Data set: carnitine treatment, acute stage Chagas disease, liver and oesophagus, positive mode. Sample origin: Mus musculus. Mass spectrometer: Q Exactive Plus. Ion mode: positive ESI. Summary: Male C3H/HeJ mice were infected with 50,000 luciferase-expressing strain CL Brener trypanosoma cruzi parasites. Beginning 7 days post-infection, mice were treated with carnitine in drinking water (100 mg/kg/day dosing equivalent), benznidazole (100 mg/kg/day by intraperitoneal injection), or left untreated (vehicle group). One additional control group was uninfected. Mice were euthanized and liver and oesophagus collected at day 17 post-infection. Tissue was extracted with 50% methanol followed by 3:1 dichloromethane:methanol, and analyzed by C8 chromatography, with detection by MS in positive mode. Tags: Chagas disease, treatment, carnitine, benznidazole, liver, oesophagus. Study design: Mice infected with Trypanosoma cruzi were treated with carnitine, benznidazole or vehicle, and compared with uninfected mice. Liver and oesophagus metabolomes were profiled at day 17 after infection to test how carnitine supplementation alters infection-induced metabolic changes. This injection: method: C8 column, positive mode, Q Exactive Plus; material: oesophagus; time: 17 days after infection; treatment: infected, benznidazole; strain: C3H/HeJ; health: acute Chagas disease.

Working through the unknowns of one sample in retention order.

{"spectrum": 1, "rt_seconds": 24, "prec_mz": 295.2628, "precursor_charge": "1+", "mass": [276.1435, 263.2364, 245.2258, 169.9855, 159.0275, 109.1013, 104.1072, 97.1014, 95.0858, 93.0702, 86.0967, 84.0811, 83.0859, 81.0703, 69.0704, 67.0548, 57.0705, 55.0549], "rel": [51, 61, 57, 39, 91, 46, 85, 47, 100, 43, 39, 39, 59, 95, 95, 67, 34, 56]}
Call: Neutral losses: CH4O to 263.2364. Fragments with one fitting formula: 109.1013 C8H13+, 97.1014 C7H13+, 95.0858 C7H11+, 93.0702 C7H9+, 86.0967 C5H12N+, 84.0811 C5H10N+, 83.0859 C6H11+, 81.0703 C6H9+, 69.0704 C5H9+, 67.0548 C5H7+, 57.0705 C4H9+, 55.0549 C4H7+. Commonly read as 86.0967 (leucine or isoleucine immonium), 84.0811 (lysine or pipecolate immonium), though other structures fit. No formula scored well. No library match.

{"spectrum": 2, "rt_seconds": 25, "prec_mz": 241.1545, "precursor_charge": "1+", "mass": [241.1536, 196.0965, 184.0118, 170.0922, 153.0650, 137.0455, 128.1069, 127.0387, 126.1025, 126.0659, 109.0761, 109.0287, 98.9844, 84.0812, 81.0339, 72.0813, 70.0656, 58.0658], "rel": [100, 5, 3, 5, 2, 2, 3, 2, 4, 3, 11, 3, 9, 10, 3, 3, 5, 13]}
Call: Neutral losses: C2H7N to 196.0965. Fragments with one fitting formula: 170.0922 C7H12N3O2+, 109.0761 C6H9N2+, 109.0287 C6H5O2+, 84.0812 C5H10N+, 81.0339 C5H5O+, 72.0813 C4H10N+, 70.0656 C4H8N+, 58.0658 C3H8N+. Commonly read as 84.0812 (lysine or pipecolate immonium), 70.0656 (proline immonium), though other structures fit. Tentative formulas, best first: C12H21N2O3+ (score 0.35, explains 63%). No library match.

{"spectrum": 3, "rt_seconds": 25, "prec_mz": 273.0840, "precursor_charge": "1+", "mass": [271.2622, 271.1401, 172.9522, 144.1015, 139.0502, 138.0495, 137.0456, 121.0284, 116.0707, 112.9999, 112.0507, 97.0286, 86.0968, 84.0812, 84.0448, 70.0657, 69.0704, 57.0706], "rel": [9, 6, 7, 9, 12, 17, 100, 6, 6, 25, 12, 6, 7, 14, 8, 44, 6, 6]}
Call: The ion at 137.0456 would be the monomer if this is a proton-bound dimer. Fragments with one fitting formula: 139.0502 C6H7N2O2+, 116.0707 C5H10NO2+, 112.0507 C4H6N3O+, 97.0286 C5H5O2+, 86.0968 C5H12N+, 84.0812 C5H10N+, 84.0448 C4H6NO+, 70.0657 C4H8N+, 69.0704 C5H9+, 57.0706 C4H9+. Commonly read as 70.0657 (proline immonium), though other structures fit. No formula scored well. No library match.

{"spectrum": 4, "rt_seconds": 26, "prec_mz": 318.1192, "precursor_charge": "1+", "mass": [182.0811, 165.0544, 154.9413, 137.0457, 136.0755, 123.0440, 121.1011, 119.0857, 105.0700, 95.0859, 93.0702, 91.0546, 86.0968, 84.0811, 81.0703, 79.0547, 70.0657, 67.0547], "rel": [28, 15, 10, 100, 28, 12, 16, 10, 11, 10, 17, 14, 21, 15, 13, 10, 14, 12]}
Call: Fragments with one fitting formula: 105.0700 C8H9+, 95.0859 C7H11+, 93.0702 C7H9+, 91.0546 C7H7+, 86.0968 C5H12N+, 84.0811 C5H10N+, 81.0703 C6H9+, 79.0547 C6H7+, 70.0657 C4H8N+, 67.0547 C5H7+. Commonly read as 86.0968 (leucine or isoleucine immonium), 84.0811 (lysine or pipecolate immonium), though other structures fit. No formula scored well. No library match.

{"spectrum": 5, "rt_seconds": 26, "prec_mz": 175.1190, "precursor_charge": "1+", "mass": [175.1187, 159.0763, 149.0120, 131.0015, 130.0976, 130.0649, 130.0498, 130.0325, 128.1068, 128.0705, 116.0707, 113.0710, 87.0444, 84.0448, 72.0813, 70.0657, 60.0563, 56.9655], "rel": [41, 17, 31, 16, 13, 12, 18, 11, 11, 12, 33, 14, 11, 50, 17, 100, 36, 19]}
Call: Tentatively Arginine, NC(N)=NCCCC(N)C(=O)O (C6H14N4O2, [M+H]+). Confidence 0.51.
Structure candidates for C6H14N4O2 [M+H]+, most likely first: Arginine, NC(N)=NCCCC(N)C(=O)O: 51%; something else: 49%
Peak assignments: 175.1187 = C6H15N4O2+ (precursor); 130.0976 = C5H12N3O+ (CH3NO lost); 116.0707 = C5H10NO2+ (CH5N3 lost); 113.0710 = C5H9N2O+ (CH6N2O lost); 87.0444 = C4H7O2+ (C2H8N4 lost); 84.0448 = C4H6NO+ (C2H9N3O lost); 72.0813 = C4H10N+ (C2H5N3O2 lost); 70.0657 = C4H8N+ (C2H7N3O2 lost)

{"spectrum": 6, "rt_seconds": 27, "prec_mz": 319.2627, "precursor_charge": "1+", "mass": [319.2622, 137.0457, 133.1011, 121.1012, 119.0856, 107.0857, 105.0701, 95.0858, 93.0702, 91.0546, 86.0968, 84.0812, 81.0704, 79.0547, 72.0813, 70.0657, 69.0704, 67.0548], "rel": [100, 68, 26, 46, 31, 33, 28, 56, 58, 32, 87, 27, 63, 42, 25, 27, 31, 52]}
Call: Fragments with one fitting formula: 133.1011 C10H13+, 119.0856 C9H11+, 107.0857 C8H11+, 105.0701 C8H9+, 95.0858 C7H11+, 93.0702 C7H9+, 91.0546 C7H7+, 86.0968 C5H12N+, 84.0812 C5H10N+, 81.0704 C6H9+, 79.0547 C6H7+, 72.0813 C4H10N+, 70.0657 C4H8N+, 69.0704 C5H9+, 67.0548 C5H7+. Commonly read as 91.0546 (benzyl or tropylium), 86.0968 (leucine or isoleucine immonium), 84.0812 (lysine or pipecolate immonium), though other structures fit. No formula scored well. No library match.

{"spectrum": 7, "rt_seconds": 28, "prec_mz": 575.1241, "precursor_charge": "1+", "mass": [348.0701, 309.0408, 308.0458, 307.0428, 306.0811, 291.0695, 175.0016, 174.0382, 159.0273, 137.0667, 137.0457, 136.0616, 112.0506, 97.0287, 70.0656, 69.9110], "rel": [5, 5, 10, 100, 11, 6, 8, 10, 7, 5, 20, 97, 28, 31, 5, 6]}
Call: Fragments with one fitting formula: 112.0506 C4H6N3O+, 97.0287 C5H5O2+. Tentative formulas, best first: C16H29N6O13P2+ (score 0.09, explains 91%). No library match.

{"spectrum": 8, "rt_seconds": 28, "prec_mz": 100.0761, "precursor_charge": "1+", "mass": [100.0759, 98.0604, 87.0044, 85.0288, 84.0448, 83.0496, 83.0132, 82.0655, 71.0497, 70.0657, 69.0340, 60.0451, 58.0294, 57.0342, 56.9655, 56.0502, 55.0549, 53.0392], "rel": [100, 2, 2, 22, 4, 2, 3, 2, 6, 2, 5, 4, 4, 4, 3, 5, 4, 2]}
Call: The ion is C5H10NO+. Confidence 0.92.
Peak assignments: 100.0759 = C5H10NO+ (precursor); 84.0448 = C4H6NO+ (CH4 lost); 83.0496 = C5H7O+ (NH3 lost); 82.0655 = C5H8N+ (H2O lost); 71.0497 = C4H7O+ (CH3N lost); 70.0657 = C4H8N+ (CH2O lost); 69.0340 = C4H5O+ (CH5N lost); 60.0451 = C2H6NO+ (C3H4 lost); 58.0294 = C2H4NO+ (C3H6 lost); 57.0342 = C3H5O+ (C2H5N lost); 56.0502 = C3H6N+ (C2H4O lost); 55.0549 = C4H7+ (CH3NO lost); 53.0392 = C4H5+ (CH5NO lost)
